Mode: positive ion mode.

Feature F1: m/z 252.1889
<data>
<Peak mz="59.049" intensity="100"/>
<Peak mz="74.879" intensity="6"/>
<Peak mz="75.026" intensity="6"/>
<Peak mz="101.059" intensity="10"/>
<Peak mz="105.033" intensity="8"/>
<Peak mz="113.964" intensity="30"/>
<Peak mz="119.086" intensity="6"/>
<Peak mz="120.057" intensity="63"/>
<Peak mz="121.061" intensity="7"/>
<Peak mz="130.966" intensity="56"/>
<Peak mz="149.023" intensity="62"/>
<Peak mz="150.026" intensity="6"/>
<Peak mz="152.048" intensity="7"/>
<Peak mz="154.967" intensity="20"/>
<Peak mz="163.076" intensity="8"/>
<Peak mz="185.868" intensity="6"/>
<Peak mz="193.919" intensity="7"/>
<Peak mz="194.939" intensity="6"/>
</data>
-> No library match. Formula: undetermined. Retention 462 s.

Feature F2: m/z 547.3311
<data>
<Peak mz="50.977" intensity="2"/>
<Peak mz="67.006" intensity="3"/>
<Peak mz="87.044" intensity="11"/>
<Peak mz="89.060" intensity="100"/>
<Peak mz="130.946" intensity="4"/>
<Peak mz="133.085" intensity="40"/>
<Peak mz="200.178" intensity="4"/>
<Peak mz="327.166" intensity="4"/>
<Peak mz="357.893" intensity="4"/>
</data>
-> [M+H]+ of C24H50O13, probably dodecaethylene glycol, OCCOCCOCCOCCOCCOCCOCCOCCOCCOCCOCCOCCO. Likely class: Organooxygen compounds. Retention 469 s.
Ranked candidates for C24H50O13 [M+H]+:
- 0.82 dodecaethylene glycol, OCCOCCOCCOCCOCCOCCOCCOCCOCCOCCOCCOCCO
- 0.18 not listed
Peak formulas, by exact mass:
- m/z 327.166 C13H27O9+
- m/z 133.085 C6H13O3+
- m/z 89.060 C4H9O2+
- m/z 87.044 C4H7O2+

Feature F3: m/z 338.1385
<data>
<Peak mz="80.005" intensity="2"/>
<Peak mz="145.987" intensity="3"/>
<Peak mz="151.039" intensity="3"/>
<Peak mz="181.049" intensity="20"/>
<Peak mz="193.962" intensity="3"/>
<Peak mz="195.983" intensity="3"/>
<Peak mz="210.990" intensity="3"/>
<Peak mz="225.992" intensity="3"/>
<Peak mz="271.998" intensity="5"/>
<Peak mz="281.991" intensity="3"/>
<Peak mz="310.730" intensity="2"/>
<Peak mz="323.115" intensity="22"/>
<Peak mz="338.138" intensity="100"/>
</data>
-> Tentative composition C20H20NO4+. Retention 477 s.
Peak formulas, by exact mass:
- m/z 338.138 C20H20NO4+ (precursor)
- m/z 181.049 C9H9O4+
- m/z 151.039 C8H7O3+

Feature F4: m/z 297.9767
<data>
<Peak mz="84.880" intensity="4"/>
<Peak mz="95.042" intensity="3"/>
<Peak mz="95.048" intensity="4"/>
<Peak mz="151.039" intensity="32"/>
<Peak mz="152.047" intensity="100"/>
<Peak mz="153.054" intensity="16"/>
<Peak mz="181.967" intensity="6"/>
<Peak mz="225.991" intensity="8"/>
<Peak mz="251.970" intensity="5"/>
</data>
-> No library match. Ranked ion formulas (unconfirmed): C9H9KNO6S+ (89% of fragment height). Retention 491 s.

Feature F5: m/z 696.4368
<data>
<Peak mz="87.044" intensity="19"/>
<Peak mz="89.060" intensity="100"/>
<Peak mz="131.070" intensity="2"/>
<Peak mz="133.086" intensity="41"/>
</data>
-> [M+NH4]+ of C30H62O16, probably HO-PEG15-OH, OCCOCCOCCOCCOCCOCCOCCOCCOCCOCCOCCOCCOCCOCCOCCO. Likely class: Organooxygen compounds. Retention 495 s.
Ranked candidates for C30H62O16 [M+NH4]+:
- 0.89 HO-PEG15-OH, OCCOCCOCCOCCOCCOCCOCCOCCOCCOCCOCCOCCOCCOCCOCCO
- 0.11 not listed
Peak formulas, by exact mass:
- m/z 133.086 C6H13O3+
- m/z 89.060 C4H9O2+
- m/z 87.044 C4H7O2+

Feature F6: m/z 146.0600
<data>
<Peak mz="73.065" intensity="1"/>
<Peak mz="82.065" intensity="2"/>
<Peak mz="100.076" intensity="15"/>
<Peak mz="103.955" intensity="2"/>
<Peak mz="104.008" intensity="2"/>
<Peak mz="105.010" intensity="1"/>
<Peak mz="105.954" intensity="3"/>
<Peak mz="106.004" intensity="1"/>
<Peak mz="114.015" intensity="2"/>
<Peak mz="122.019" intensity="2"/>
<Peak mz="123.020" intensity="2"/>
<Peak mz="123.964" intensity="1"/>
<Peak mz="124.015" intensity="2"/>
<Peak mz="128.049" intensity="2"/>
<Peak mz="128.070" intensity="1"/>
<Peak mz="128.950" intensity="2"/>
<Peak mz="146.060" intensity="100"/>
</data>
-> Tentative composition C9H8NO+. This scan alone may not settle the call. Retention 496 s.

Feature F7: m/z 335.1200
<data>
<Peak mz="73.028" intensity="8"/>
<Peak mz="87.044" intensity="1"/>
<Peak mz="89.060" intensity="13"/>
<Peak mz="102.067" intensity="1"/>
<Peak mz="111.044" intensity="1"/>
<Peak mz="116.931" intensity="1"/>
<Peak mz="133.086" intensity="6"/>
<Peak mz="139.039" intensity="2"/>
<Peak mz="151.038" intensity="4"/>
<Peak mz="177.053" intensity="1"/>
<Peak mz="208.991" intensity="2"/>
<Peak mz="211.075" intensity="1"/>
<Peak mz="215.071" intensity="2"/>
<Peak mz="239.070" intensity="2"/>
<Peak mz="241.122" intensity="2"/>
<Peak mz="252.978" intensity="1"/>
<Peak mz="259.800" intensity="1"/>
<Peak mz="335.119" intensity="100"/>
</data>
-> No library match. Formula: undetermined. Fragments with one fitting formula: 89.060 C4H9O2+, 87.044 C4H7O2+, 73.028 C3H5O2+. Retention 499 s.

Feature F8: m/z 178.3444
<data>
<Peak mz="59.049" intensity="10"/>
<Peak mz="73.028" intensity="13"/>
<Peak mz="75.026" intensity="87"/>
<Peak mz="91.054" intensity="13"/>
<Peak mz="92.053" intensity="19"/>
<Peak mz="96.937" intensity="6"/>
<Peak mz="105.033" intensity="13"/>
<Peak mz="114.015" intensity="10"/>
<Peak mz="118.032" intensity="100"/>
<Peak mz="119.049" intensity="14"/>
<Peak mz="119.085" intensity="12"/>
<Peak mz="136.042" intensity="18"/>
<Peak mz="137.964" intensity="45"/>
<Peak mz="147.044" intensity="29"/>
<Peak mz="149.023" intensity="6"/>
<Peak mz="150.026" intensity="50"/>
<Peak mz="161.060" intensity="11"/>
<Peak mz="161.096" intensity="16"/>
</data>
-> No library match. Formula: undetermined. Retention 507 s.

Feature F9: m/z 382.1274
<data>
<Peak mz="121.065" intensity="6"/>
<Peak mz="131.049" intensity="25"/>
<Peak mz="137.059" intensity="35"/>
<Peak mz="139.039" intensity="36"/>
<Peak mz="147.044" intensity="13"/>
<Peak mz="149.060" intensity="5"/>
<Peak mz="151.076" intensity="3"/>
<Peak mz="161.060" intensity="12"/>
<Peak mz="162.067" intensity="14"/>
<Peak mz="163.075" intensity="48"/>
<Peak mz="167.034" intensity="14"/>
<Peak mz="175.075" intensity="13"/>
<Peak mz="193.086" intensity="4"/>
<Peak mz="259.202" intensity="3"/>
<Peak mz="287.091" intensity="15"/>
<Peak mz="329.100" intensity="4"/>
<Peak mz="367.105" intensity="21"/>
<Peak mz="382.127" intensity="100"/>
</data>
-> Tentative composition C21H20NO6+. Retention 515 s.
Peak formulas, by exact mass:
- m/z 382.127 C21H20NO6+ (precursor)
- m/z 329.100 C18H17O6+ loss of C3H3N
- m/z 287.091 C16H15O5+ loss of C5H5NO
- m/z 193.086 C11H13O3+
- m/z 175.075 C11H11O2+
- m/z 167.034 C8H7O4+
- m/z 163.075 C10H11O2+
- m/z 161.060 C10H9O2+
- m/z 151.076 C9H11O2+
- m/z 149.060 C9H9O2+
- m/z 147.044 C9H7O2+
- m/z 139.039 C7H7O3+
- m/z 137.059 C8H9O2+
- m/z 131.049 C9H7O+
- m/z 121.065 C8H9O+

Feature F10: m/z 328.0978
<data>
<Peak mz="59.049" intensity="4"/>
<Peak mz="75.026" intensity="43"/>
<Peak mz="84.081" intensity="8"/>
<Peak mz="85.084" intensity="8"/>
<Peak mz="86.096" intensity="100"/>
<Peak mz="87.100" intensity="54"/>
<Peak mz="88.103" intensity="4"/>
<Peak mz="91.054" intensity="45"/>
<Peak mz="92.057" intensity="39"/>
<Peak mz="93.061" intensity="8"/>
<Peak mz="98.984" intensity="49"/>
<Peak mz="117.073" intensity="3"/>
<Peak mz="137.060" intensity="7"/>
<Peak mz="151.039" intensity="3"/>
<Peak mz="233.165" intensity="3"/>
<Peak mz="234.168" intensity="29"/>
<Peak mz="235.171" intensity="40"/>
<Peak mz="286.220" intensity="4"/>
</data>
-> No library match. Formula: undetermined. Fragments with one fitting formula: 91.054 C7H7+, 86.096 C5H12N+, 84.081 C5H10N+. Retention 530 s.

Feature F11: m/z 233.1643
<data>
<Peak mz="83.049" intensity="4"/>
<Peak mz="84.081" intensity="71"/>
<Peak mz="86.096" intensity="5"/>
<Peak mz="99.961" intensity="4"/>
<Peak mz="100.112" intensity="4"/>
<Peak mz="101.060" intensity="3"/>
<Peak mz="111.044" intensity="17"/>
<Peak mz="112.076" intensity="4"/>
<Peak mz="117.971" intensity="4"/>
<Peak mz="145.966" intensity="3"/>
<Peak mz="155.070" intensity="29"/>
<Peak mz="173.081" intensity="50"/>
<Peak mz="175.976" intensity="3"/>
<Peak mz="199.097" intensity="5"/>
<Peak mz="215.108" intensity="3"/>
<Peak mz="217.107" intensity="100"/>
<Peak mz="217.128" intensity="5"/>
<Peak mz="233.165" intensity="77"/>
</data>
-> Tentative composition C14H21N2O+. Some main peaks are unassigned, so the spectrum may be mixed. Retention 531 s.

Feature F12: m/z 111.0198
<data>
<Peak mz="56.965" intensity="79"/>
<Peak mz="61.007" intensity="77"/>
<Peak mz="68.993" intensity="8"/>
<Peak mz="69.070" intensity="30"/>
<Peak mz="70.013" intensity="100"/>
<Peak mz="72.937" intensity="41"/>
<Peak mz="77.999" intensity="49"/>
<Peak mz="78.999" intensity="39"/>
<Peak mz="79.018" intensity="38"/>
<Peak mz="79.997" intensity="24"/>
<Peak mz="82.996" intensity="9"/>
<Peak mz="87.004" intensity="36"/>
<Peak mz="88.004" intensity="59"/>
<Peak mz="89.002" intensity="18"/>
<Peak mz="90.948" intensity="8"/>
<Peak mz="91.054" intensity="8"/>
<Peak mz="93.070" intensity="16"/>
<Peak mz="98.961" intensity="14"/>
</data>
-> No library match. Formula: undetermined. Retention 532 s.

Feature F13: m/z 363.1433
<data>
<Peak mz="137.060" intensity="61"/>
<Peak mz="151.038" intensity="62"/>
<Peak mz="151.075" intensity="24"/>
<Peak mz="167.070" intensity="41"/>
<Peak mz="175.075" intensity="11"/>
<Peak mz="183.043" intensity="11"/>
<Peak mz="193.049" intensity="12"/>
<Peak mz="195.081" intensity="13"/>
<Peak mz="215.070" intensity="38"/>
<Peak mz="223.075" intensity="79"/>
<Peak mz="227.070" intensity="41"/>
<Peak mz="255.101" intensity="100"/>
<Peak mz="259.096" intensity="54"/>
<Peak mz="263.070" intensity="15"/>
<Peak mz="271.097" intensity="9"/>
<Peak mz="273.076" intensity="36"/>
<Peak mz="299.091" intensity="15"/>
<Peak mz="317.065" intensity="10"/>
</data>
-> Tentative composition C19H23O7+. Retention 539 s.
Peak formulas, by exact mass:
- m/z 299.091 C17H15O5+ loss of C2H8O2
- m/z 273.076 C15H13O5+ loss of C4H10O2
- m/z 271.097 C16H15O4+ loss of C3H8O3
- m/z 263.070 C17H11O3+
- m/z 259.096 C15H15O4+
- m/z 255.101 C16H15O3+
- m/z 227.070 C14H11O3+
- m/z 215.070 C13H11O3+
- m/z 195.081 C14H11O+
- m/z 193.049 C10H9O4+
- m/z 183.043 C12H7O2+
- m/z 175.075 C11H11O2+
- m/z 167.070 C9H11O3+
- m/z 151.075 C9H11O2+
- m/z 151.038 C8H7O3+
- m/z 137.060 C8H9O2+

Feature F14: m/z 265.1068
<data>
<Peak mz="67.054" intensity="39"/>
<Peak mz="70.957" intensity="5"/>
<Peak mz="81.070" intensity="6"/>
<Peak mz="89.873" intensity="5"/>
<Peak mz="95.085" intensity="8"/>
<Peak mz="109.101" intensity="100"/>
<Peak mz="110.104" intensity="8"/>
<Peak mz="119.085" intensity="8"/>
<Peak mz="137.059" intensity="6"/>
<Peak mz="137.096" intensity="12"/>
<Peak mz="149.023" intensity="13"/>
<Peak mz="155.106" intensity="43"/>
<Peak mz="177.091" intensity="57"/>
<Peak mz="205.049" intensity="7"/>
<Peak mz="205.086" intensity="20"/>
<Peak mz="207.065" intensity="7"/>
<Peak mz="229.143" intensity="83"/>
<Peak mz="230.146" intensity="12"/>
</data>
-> Tentative composition C14H17O5+. Retention 546 s.
Peak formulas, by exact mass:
- m/z 207.065 C11H11O4+ loss of C3H6O
- m/z 205.086 C12H13O3+ loss of C2H4O2
- m/z 205.049 C11H9O4+ loss of C3H8O
- m/z 177.091 C11H13O2+ loss of C3H4O3
- m/z 149.023 C8H5O3+
- m/z 137.096 C9H13O+
- m/z 137.059 C8H9O2+
- m/z 119.085 C9H11+
- m/z 109.101 C8H13+
- m/z 95.085 C7H11+
- m/z 81.070 C6H9+
- m/z 67.054 C5H7+

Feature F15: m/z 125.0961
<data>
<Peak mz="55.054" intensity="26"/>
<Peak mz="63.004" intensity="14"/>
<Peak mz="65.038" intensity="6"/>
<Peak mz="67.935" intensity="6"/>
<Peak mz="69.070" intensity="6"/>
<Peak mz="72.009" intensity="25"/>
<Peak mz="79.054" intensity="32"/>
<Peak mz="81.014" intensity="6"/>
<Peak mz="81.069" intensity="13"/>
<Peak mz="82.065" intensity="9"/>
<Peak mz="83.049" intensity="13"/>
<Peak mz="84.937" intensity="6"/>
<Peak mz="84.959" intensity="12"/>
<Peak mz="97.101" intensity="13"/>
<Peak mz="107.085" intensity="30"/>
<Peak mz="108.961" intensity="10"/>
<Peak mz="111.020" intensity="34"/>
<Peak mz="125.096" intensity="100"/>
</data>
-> Composition C8H13O+; not identified further. Retention 560 s.
Ranked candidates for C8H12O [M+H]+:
- 0.09 2,3-Dimethyl-2-cyclohexen-1-one, CC1=C(C)C(=O)CCC1
- 0.09 2-methylhepta-2,4-dienal, CCC=CC=C(C)C=O
- 0.09 3-methyl-2-methylidenecyclohexan-1-one, C=C1C(=O)CCCC1C
- 0.03 4,5-dimethylcyclopent-2-ene-1-carbaldehyde, CC1C=CC(C=O)C1C
- 0.70 not listed
Peak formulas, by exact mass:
- m/z 125.096 C8H13O+ (precursor)
- m/z 107.085 C8H11+ loss of H2O
- m/z 97.101 C7H13+ loss of CO
- m/z 83.049 C5H7O+ loss of C3H6
- m/z 81.069 C6H9+ loss of C2H4O
- m/z 79.054 C6H7+ loss of C2H6O
- m/z 69.070 C5H9+ loss of C3H4O
- m/z 65.038 C5H5+ loss of C3H8O
- m/z 55.054 C4H7+ loss of C4H6O

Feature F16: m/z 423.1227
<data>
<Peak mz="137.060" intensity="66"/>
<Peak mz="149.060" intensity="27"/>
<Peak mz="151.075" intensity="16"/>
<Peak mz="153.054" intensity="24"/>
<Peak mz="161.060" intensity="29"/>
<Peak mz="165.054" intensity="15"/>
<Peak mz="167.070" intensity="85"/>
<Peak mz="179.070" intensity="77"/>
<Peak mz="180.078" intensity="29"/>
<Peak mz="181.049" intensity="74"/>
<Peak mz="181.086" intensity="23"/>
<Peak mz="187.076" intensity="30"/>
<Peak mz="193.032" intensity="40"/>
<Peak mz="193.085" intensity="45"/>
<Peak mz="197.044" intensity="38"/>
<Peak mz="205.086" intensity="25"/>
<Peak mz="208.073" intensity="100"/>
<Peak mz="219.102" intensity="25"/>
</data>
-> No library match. Ranked ion formulas (unconfirmed): C27H19O5+ (95% of fragment height). Retention 564 s.

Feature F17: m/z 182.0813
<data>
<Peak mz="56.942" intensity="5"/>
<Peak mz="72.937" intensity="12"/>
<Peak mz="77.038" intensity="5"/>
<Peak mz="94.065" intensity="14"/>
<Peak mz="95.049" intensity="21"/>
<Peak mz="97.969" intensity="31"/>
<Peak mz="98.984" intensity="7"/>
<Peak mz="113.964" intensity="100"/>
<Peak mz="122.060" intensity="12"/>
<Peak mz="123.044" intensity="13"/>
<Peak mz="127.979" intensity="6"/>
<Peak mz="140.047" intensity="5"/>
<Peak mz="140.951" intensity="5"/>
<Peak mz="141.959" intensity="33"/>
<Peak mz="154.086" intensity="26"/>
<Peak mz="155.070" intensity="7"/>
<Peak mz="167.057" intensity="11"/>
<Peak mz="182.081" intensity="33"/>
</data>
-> Tentative composition C9H12NO3+. Some main peaks are unassigned, so the spectrum may be mixed. Retention 565 s.

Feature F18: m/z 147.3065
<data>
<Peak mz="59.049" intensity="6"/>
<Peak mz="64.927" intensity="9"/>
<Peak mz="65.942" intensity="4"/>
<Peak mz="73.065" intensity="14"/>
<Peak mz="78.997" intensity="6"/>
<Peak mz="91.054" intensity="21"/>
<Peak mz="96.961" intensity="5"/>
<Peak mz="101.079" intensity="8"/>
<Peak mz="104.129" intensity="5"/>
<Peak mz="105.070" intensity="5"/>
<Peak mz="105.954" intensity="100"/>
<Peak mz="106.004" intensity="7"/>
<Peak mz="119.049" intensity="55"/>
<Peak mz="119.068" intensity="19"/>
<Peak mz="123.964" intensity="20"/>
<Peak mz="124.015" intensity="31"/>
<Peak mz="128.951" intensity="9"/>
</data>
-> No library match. Formula: undetermined. Retention 565 s.

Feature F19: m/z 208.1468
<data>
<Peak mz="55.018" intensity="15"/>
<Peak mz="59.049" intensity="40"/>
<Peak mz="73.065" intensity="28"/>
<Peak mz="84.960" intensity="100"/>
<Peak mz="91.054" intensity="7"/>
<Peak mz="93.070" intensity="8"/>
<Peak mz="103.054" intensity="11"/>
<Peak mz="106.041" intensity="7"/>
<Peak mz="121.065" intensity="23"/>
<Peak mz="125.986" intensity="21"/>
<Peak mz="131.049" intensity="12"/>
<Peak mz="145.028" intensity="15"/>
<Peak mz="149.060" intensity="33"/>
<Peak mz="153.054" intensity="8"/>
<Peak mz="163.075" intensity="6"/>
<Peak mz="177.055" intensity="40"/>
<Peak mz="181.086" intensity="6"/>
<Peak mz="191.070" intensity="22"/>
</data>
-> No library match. Formula: undetermined. Fragments with one fitting formula: 59.049 C3H7O+. Retention 565 s.

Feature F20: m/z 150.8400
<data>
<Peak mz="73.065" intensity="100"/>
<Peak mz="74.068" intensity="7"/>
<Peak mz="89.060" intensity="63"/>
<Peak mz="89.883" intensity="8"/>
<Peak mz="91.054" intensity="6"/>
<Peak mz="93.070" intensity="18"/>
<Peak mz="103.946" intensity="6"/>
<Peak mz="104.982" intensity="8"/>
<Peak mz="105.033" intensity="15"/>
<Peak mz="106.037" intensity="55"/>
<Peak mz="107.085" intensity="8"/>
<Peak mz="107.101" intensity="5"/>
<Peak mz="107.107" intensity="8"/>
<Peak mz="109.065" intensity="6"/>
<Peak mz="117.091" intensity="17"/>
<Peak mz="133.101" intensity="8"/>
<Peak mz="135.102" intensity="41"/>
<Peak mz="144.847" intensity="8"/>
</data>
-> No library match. Formula: undetermined. Retention 565 s.

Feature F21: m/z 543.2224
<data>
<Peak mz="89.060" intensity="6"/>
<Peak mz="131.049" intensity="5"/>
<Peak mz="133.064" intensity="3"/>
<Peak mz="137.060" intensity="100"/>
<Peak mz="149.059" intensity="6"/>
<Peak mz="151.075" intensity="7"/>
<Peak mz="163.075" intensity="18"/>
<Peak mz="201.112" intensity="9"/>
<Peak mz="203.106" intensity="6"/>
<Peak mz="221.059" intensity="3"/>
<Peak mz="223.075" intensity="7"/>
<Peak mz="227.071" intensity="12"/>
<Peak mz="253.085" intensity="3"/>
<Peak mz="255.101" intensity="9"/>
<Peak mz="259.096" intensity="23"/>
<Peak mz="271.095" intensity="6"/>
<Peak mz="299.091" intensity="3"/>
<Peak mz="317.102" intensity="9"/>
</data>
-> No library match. Ranked ion formulas (unconfirmed): C29H35O10+ (100% of fragment height); C33H32N2NaO4+ (100% of fragment height). Fragments with one fitting formula: 89.060 C4H9O2+. Retention 569 s.

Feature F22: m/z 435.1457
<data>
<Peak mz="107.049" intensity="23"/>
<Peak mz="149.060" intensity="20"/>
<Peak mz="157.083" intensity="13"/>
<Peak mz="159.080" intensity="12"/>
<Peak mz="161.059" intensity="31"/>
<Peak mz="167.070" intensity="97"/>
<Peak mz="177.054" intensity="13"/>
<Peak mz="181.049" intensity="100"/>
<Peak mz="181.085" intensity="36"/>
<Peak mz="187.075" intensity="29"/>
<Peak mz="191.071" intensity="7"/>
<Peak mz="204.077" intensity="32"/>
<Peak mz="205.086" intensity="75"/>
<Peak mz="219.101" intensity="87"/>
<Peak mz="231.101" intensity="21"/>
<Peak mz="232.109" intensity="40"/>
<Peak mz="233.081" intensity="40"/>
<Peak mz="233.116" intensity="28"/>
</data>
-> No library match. Ranked ion formulas (unconfirmed): C25H23O7+ (97% of fragment height). Retention 571 s.

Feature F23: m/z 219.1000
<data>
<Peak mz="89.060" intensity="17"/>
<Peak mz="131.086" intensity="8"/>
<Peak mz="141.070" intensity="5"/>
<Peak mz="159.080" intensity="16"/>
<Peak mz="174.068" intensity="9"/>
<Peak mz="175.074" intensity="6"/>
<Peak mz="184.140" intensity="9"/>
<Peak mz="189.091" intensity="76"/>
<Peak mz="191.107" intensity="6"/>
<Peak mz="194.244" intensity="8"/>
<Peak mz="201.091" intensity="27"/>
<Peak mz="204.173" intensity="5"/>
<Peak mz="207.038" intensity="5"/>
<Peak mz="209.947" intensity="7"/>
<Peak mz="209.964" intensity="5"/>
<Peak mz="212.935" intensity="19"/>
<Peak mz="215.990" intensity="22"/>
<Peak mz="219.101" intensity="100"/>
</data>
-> Tentative composition C13H15O3+. Retention 573 s.
Ranked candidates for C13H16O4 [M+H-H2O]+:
- 0.18 CC(=O)c1ccc2c(c1)C(O)C(C(C)(C)O)O2
- 0.82 not listed
Peak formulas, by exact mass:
- m/z 219.101 C13H15O3+ (precursor)
- m/z 201.091 C13H13O2+ loss of H2O
- m/z 191.107 C12H15O2+ loss of CO
- m/z 189.091 C12H13O2+ loss of CH2O
- m/z 175.074 C11H11O2+ loss of C2H4O
- m/z 159.080 C11H11O+ loss of C2H4O2
- m/z 141.070 C11H9+ loss of C2H6O3
- m/z 131.086 C10H11+ loss of C3H4O3

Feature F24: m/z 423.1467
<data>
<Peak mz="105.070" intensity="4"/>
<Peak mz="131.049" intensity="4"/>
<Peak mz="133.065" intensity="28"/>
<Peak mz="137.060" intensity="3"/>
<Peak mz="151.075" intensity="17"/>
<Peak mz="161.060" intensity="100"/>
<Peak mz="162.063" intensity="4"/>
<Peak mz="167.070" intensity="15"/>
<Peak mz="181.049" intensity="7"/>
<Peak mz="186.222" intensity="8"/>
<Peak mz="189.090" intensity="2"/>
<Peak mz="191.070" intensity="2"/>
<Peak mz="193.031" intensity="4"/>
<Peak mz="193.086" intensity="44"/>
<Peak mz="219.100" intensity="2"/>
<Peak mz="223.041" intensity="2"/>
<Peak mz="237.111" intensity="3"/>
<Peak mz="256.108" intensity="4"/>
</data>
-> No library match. Ranked ion formulas (unconfirmed): C15H28NaO12+ (92% of fragment height). Retention 578 s.

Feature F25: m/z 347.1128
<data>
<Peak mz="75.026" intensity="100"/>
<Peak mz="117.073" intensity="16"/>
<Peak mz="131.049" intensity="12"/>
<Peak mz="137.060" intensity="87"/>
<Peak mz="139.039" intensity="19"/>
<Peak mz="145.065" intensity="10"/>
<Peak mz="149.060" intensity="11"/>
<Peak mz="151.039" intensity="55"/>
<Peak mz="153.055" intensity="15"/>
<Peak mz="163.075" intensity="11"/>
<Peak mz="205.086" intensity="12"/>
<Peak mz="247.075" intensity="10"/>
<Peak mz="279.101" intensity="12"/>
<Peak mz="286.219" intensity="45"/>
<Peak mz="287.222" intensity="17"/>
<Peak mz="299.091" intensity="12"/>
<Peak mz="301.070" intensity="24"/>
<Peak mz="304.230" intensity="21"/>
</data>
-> Likely formula C18H18O7 ([M+H]+, ion C18H19O7+). This scan alone may not settle the call. Retention 579 s.
Peak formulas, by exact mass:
- m/z 301.070 C16H13O6+ loss of C2H6O
- m/z 299.091 C17H15O5+ loss of CH4O2
- m/z 247.075 C17H11O2+
- m/z 205.086 C12H13O3+
- m/z 163.075 C10H11O2+
- m/z 153.055 C8H9O3+
- m/z 151.039 C8H7O3+
- m/z 149.060 C9H9O2+
- m/z 145.065 C10H9O+
- m/z 139.039 C7H7O3+
- m/z 137.060 C8H9O2+
- m/z 131.049 C9H7O+

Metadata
Organisms in the study include: Bacteria, Fungi
Instrument: Q Exactive Plus
This injection: material: wood shavings extract; method: reverse phase LC-MS/MS, Q Exactive Plus; extract: 50% methanol soak
Study: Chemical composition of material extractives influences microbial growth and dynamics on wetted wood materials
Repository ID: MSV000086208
